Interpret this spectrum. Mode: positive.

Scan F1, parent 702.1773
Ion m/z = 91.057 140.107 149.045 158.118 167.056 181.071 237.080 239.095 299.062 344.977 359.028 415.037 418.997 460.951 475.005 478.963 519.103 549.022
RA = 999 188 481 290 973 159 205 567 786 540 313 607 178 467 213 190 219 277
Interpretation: Reads as siloxane background ion. Estimated probability 0.95. Elutes at 770 s.

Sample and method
Source given for the study: environmental samples
MS platform: Q Exactive
Study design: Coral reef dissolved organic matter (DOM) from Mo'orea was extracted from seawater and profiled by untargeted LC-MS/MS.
Method: Q Exactive LC-MS/MS, PPL extract
Material: seawater DOM (PPL extract)
Setting: coral reef, Mo'orea
Dataset: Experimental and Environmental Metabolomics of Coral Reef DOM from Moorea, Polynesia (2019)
